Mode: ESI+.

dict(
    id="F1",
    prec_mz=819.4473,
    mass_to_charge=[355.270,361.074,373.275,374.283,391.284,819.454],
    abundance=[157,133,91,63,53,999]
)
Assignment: Best ion formula, uncertain: C42H68NaO14+. A better scan would help confirm this. Retention time: 5.6 min.
Candidates for C42H68O14 [M+Na]+, with the chance of each: Soyasaponin III, CC1(C)CC(O)C2(C)CCC3(C)C(=CCC4C5(C)CCC(OC6OC(C(=O)O)C(O)C(O)C6OC6OC(CO)C(O)C(O)C6O)C(C)(CO)C5CCC43C)C2C1, p=0.30 | not listed, p=0.70
Peak formulas, by exact mass: m/z 819.454 C42H68NaO14+ (precursor) | m/z 391.284 C24H39O4+ | m/z 374.283 C24H38O3+• | m/z 361.074 C12H18NaO11+

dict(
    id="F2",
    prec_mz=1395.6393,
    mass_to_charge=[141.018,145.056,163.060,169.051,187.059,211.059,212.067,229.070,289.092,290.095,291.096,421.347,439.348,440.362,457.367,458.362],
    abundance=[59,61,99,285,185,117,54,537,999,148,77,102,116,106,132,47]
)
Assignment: Low-mass fragments fit 169.051 C9H5N4+, 141.018 C6H5O4+. Retention time: 4.7 min.

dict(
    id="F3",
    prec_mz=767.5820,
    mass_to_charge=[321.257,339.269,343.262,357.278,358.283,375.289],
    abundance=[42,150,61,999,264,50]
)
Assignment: Tentatively CC(CCC(=O)OC1CCC2(C)C(CCC3C2CC(O)C2(C)C(C(C)CCC(=O)O)CCC32)C1)C1CCC2C3CCC4CC(O)CCC4(C)C3CC(O)C12C or a related isomer (C48H78O7, [M+H]+). Likely class: Steroids and steroid derivatives. Retention time: 5.8 min.
Candidates for C48H78O7 [M+H]+, with the chance of each: CC(CCC(=O)OC1CCC2(C)C(C1)CC(O)C1C2CCC2(C)C(C(C)CCC(=O)O)CCC12)C1CCC2C3C(O)CC4CC(O)CCC4(C)C3CCC12C, p=0.12 | CC(CCC(=O)OC1CCC2(C)C(CCC3C2CC(O)C2(C)C(C(C)CCC(=O)O)CCC32)C1)C1CCC2C3CCC4CC(O)CCC4(C)C3CC(O)C12C, p=0.08 | CC(CCC(=O)O)C1CCC2C3C(O)CC4CC(OC(=O)CCC(C)C5CCC6C7CCC8CC(O)CCC8(C)C7CC(O)C56C)CCC4(C)C3CCC12C, p=0.03 | CC(CCC(=O)OC1CCC2(C)C(C1)CC(O)C1C2CCC2(C)C(C(C)CCC(=O)O)CCC12)C1CCC2C3CC(O)C4CC(O)CCC4(C)C3CCC12C, p=0.03 | CC(CCC(=O)OC1CC2CC(O)CCC2(C)C2CCC3(C)C(C(C)CCC(=O)O)CCC3C12)C1CCC2C3C(O)CC4CC(O)CCC4(C)C3CCC12C, p=0.03 | not listed, p=0.71
Peak formulas, by exact mass: m/z 375.289 C24H39O3+ | m/z 357.278 C24H37O2+ | m/z 339.269 C24H35O+ | m/z 321.257 C24H33+

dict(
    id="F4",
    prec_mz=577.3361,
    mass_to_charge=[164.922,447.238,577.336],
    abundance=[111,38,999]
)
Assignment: Ion formula C30H50NaO9+; adduct and structure open. Another ion of the same compound would help confirm this. Retention time: 5.3 min.

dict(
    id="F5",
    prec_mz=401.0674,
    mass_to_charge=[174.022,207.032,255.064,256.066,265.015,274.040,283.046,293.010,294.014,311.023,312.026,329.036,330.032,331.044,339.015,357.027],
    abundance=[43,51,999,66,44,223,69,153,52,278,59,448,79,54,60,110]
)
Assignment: Reads as siloxane background ion. A better scan would help confirm this. Retention time: 4.1 min.

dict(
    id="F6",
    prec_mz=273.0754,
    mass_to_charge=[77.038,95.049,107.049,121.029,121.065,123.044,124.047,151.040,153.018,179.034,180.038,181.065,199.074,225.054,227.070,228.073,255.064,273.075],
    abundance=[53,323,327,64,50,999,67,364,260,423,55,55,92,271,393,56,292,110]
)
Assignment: Tentatively BIDD:ER0071, O=C1c2c(O)cc(O)cc2OCC1c1ccc(O)cc1 (C15H12O5, [M+H]+). Likely class: Isoflavonoids. Retention time: 4.4 min.
Candidates for C15H12O5 [M+H]+, with the chance of each: BIDD:ER0071, O=C1c2c(O)cc(O)cc2OCC1c1ccc(O)cc1, p=0.52 | 6-Hydroxydihydrodaidzein, O=C1c2cc(O)c(O)cc2OCC1c1ccc(O)cc1, p=0.18 | 8-Hydroxydihydrodaidzein, O=C1c2ccc(O)c(O)c2OCC1c1ccc(O)cc1, p=0.05 | 7,8-dihydroxy-3-(4-hydroxyphenyl)-3,4-dihydrochromen-2-one, O=C1Oc2c(ccc(O)c2O)CC1c1ccc(O)cc1, p=0.04 | not listed, p=0.21
Peak formulas, by exact mass: m/z 273.075 C15H13O5+ (precursor) | m/z 227.070 C14H11O3+ (CH2O2 lost) | m/z 225.054 C14H9O3+ (CH4O2 lost) | m/z 181.065 C13H9O+ (C2H4O4 lost) | m/z 179.034 C9H7O4+ (C6H6O lost) | m/z 153.018 C7H5O4+ (C8H8O lost) | m/z 151.040 C8H7O3+ (C7H6O2 lost) | m/z 123.044 C7H7O2+ (C8H6O3 lost) | m/z 121.065 C8H9O+ (C7H4O4 lost) | m/z 121.029 C7H5O2+ (C8H8O3 lost) | m/z 107.049 C7H7O+ (C8H6O4 lost) | m/z 95.049 C6H7O+ (C9H6O4 lost) | m/z 77.038 C6H5+ (C9H8O5 lost)

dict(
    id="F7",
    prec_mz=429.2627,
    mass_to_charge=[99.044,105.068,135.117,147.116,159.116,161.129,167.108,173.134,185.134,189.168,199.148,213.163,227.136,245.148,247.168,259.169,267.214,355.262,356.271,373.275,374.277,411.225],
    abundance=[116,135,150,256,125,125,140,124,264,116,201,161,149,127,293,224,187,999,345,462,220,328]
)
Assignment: Ion formula C24H38NaO5+; adduct and structure open. A better scan would help confirm this. Retention time: 5.0 min.
Peak formulas, by exact mass: m/z 355.262 C22H36NaO2+ (C2H2O3 lost) | m/z 259.169 C17H23O2+ (C7H15NaO3 lost) | m/z 247.168 C14H24NaO2+ (C10H14O3 lost) | m/z 213.163 C16H21+ | m/z 199.148 C15H19+ | m/z 167.108 C10H15O2+ | m/z 147.116 C11H15+ | m/z 135.117 C10H15+ | m/z 99.044 C5H7O2+

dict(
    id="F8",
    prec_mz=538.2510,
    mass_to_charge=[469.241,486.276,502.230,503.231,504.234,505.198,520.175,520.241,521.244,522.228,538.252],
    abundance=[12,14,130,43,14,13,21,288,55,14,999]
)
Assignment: Best ion formula, uncertain: C30H34F2N3O4+. A better scan would help confirm this. Retention time: 5.2 min.
Candidates for C30H33F2N3O4 [M+H]+, with the chance of each: CC(C)(O)c1ccc(CN2CCC(c3ccc4ncc(C5CCC(=O)NC5=O)cc4c3F)C(C)(O)C2)cc1F, p=0.18 | Cc1cccc(C(F)F)c1Oc1ccc(C(C)(C)O)cc1-c1cn(C)c(=O)c2[nH]c(C(=O)NC(C)(C)C)cc12, p=0.07 | Cc1cc(F)cc(C)c1Oc1ccc(C(C)(O)CF)cc1-c1cn(C)c(=O)c2[nH]c(C(=O)NC(C)(C)C)cc12, p=0.03 | not listed, p=0.72
Peak formulas, by exact mass: m/z 538.252 C30H34F2N3O4+ (precursor) | m/z 520.241 C30H32F2N3O3+ (H2O lost) | m/z 502.230 C30H30F2N3O2+ (2 H2O lost)

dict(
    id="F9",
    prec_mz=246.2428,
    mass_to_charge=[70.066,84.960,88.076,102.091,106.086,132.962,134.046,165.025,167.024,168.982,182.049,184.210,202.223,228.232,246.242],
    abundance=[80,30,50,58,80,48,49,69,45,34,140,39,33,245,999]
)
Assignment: Ion formula C14H32NO2+; adduct and structure open. A better scan would help confirm this. Retention time: 4.6 min.

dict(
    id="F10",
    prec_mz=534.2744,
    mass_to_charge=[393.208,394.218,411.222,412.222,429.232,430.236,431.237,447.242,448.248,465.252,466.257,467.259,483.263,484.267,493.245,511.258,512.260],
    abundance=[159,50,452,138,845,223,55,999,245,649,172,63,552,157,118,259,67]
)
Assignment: No confident match or formula. Retention time: 4.4 min.

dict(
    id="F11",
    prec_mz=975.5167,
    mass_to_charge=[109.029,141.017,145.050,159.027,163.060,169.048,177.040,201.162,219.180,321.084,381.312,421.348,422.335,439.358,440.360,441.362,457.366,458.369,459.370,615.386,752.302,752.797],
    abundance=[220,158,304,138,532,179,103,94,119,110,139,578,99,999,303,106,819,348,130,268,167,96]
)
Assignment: Ion C48H79O20+, likely [M+H]+ of C48H78O20; structure open. Retention time: 5.0 min.

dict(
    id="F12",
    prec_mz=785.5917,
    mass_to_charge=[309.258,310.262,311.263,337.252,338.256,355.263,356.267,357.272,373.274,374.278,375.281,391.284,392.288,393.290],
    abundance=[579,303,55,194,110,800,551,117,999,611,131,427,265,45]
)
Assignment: Best ion formula, uncertain: C48H81O8+. Retention time: 5.8 min.
Peak formulas, by exact mass: m/z 391.284 C24H39O4+ | m/z 373.274 C24H37O3+ | m/z 355.263 C24H35O2+ | m/z 337.252 C24H33O+ | m/z 309.258 C23H33+

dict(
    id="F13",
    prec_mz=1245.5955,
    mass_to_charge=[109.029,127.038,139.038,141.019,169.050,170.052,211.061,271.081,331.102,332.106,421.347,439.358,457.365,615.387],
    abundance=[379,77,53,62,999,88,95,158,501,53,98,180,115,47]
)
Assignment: Tentatively Soyasaponin Ah, CC(=O)OCC1OC(OC2C(O)COC(OC3C(O)C(C)(C)CC4C5=CCC6C7(C)CCC(OC8OC(C(=O)O)C(O)C(O)C8OC8OCC(O)C(O)C8O)C(C)(CO)C7CCC6(C)C5(C)CCC43C)C2O)C(OC(C)=O)C(OC(C)=O)C1OC(C)=O or a related isomer (C60H92O27, [M+H]+). Likely class: Prenol lipids. Retention time: 5.2 min.
Candidates for C60H92O27 [M+H]+, with the chance of each: Soyasaponin Ah, CC(=O)OCC1OC(OC2C(O)COC(OC3C(O)C(C)(C)CC4C5=CCC6C7(C)CCC(OC8OC(C(=O)O)C(O)C(O)C8OC8OCC(O)C(O)C8O)C(C)(CO)C7CCC6(C)C5(C)CCC43C)C2O)C(OC(C)=O)C(OC(C)=O)C1OC(C)=O, p=0.69 | not listed, p=0.31
Peak formulas, by exact mass: m/z 439.358 C30H47O2+ | m/z 421.347 C30H45O+ | m/z 331.102 C14H19O9+ | m/z 271.081 C12H15O7+ | m/z 211.061 C10H11O5+ | m/z 169.050 C8H9O4+ | m/z 141.019 C6H5O4+ | m/z 139.038 C7H7O3+ | m/z 127.038 C6H7O3+ | m/z 109.029 C6H5O2+

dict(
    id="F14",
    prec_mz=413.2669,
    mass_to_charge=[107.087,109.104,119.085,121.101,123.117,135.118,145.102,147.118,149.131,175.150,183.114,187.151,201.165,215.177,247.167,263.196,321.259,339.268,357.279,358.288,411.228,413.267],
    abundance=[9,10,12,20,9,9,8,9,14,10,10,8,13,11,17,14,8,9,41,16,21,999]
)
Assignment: Ion C24H38NaO4+, likely [M+Na]+ of C24H38O4; structure open. Retention time: 5.6 min.
Candidates for C24H38O4 [M+Na]+, with the chance of each: 3beta,6beta-Dihydroxychol-4-en-24-oic Acid, CC(CCC(=O)O)C1CCC2C3CC(O)C4=CC(O)CCC4(C)C3CCC12C, p=0.13 | 3alpha,7beta-Dihydroxy-5beta-chol-22-en-24-oic Acid, CC(C=CC(=O)O)C1CCC2C3C(O)CC4CC(O)CCC4(C)C3CCC12C, p=0.07 | COC(=O)CC(C)C1CCC2C3CC=C4CC(O)CC(O)C4(C)C3CCC12C, p=0.06 | not listed, p=0.74
Peak formulas, by exact mass: m/z 413.267 C24H38NaO4+ (precursor) | m/z 339.268 C24H35O+ (H3NaO3 lost) | m/z 247.167 C14H24NaO2+ (C10H14O2 lost) | m/z 145.102 C11H13+ | m/z 135.118 C10H15+ | m/z 123.117 C9H15+ | m/z 121.101 C9H13+ | m/z 119.085 C9H11+

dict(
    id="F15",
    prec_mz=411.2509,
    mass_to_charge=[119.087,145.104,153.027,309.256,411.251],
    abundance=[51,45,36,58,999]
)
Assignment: Ion formula C24H36NaO4+; adduct and structure open. Retention time: 5.9 min.

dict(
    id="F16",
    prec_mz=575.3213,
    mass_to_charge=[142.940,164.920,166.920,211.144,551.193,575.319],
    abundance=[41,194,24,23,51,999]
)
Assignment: Best ion formula, uncertain: C32H47O9+. Retention time: 5.0 min.

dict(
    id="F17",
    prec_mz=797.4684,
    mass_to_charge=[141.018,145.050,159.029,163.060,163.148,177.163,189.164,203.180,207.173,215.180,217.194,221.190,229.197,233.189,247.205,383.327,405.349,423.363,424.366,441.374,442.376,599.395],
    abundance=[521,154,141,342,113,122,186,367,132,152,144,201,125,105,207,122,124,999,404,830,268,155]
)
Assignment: Tentatively Soyasaponin III, CC1(C)CC(O)C2(C)CCC3(C)C(=CCC4C5(C)CCC(OC6OC(C(=O)O)C(O)C(O)C6OC6OC(CO)C(O)C(O)C6O)C(C)(CO)C5CCC43C)C2C1 or a related isomer (C42H68O14, [M+H]+). Likely class: Prenol lipids. Retention time: 5.5 min.
Candidates for C42H68O14 [M+H]+, with the chance of each: Soyasaponin III, CC1(C)CC(O)C2(C)CCC3(C)C(=CCC4C5(C)CCC(OC6OC(C(=O)O)C(O)C(O)C6OC6OC(CO)C(O)C(O)C6O)C(C)(CO)C5CCC43C)C2C1, p=0.68 | CC1(C)CC2C3=CCC4C5(C)CCC(OC6OC(C(=O)O)C(O)C(O)C6OC6OC(CO)C(O)C(O)C6O)C(C)(CO)C5CCC4(C)C3(C)CCC2(C)CC1O, p=0.07 | not listed, p=0.25
Peak formulas, by exact mass: m/z 599.395 C36H55O7+ (C6H14O7 lost) | m/z 441.374 C30H49O2+ | m/z 423.363 C30H47O+ | m/z 221.190 C15H25O+ | m/z 217.194 C16H25+ | m/z 215.180 C16H23+ | m/z 203.180 C15H23+ | m/z 189.164 C14H21+ | m/z 177.163 C13H21+ | m/z 163.148 C12H19+ | m/z 163.060 C6H11O5+ | m/z 159.029 C6H7O5+ | m/z 145.050 C6H9O4+ | m/z 141.018 C6H5O4+

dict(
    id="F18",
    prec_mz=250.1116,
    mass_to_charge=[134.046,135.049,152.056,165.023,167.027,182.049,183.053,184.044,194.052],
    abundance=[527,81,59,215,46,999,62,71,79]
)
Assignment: Losses from the precursor: C5H8 to 182.049. Low-mass fragments fit 134.046 C5H4N5+. Tentative formulas, best first: C11H16N5S+, score 0.09. Retention time: 4.6 min.

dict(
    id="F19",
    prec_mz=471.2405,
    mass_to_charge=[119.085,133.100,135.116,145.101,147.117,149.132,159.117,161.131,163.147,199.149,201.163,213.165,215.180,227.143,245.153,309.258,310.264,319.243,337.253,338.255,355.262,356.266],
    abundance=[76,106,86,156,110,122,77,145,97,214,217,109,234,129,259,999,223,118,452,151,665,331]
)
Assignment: Ion C24H39O7S+, likely [M+H]+ of C24H38O7S; structure open. Retention time: 5.1 min.

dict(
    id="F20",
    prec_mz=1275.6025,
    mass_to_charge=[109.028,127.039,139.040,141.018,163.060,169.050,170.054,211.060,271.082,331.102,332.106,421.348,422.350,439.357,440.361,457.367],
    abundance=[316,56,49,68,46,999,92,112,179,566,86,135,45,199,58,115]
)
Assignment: Likely Soyasaponin Af, CC(=O)OCC1OC(OC2C(O)COC(OC3C(O)C(C)(C)CC4C5=CCC6C7(C)CCC(OC8OC(C(=O)O)C(O)C(O)C8OC8OC(CO)C(O)C(O)C8O)C(C)(CO)C7CCC6(C)C5(C)CCC43C)C2O)C(OC(C)=O)C(OC(C)=O)C1OC(C)=O or a close isomer (C61H94O28, [M+H]+). Likely class: Organooxygen compounds. Retention time: 5.2 min.
Candidates for C61H94O28 [M+H]+, with the chance of each: Soyasaponin Af, CC(=O)OCC1OC(OC2C(O)COC(OC3C(O)C(C)(C)CC4C5=CCC6C7(C)CCC(OC8OC(C(=O)O)C(O)C(O)C8OC8OC(CO)C(O)C(O)C8O)C(C)(CO)C7CCC6(C)C5(C)CCC43C)C2O)C(OC(C)=O)C(OC(C)=O)C1OC(C)=O, p=0.78 | not listed, p=0.22
Peak formulas, by exact mass: m/z 457.367 C30H49O3+ | m/z 439.357 C30H47O2+ | m/z 421.348 C30H45O+ | m/z 331.102 C14H19O9+ | m/z 271.082 C12H15O7+ | m/z 211.060 C10H11O5+ | m/z 169.050 C8H9O4+ | m/z 163.060 C6H11O5+ | m/z 141.018 C6H5O4+ | m/z 139.040 C7H7O3+ | m/z 127.039 C6H7O3+ | m/z 109.028 C6H5O2+

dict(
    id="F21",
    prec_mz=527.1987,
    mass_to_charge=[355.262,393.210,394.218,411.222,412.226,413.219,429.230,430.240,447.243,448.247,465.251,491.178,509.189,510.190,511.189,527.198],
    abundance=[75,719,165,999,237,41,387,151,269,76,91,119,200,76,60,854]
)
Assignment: Losses from the precursor: H2O to 509.189, 2 H2O to 491.178, SO3 to 447.243. Retention time: 4.9 min.

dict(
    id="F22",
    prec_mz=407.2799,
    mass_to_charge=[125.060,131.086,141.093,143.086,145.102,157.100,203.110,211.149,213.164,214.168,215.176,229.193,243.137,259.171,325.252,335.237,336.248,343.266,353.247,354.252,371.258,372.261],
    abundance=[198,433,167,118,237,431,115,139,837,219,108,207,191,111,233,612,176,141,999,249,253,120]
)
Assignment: Ion C24H39O5+, likely [M+H]+ of C24H38O5; structure open. Likely class: Steroids and steroid derivatives. Retention time: 5.3 min.
Candidates for C24H38O5 [M+H]+, with the chance of each: CC(CCC(=O)O)C1CCC2C3C(=CC(O)C12C)C1(C)CCC(O)CC1CC3O, p=0.10 | 3alpha,12beta-Dihydroxy-11-oxo-5beta-cholan-24-oic Acid, CC(CCC(=O)O)C1CCC2C3CCC4CC(O)CCC4(C)C3C(=O)C(O)C12C, p=0.06 | CC(CCC(=O)O)C1CCC2C3C(O)CC4CC(O)CCC4(C)C3C(=O)CC12C, p=0.03 | not listed, p=0.81
Peak formulas, by exact mass: m/z 371.258 C24H35O3+ (2 H2O lost) | m/z 353.247 C24H33O2+ (3 H2O lost) | m/z 335.237 C24H31O+ (H8O4 lost) | m/z 325.252 C23H33O+ (CH6O4 lost) | m/z 213.164 C16H21+ (C8H18O5 lost) | m/z 211.149 C16H19+ (C8H20O5 lost) | m/z 157.100 C12H13+ | m/z 145.102 C11H13+ | m/z 143.086 C11H11+ | m/z 131.086 C10H11+ | m/z 125.060 C7H9O2+

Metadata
Species: Acinonyx jubatus
MS platform: maXis
Material: feces
Treatment: Special Beef diet
Health: healthy
Project: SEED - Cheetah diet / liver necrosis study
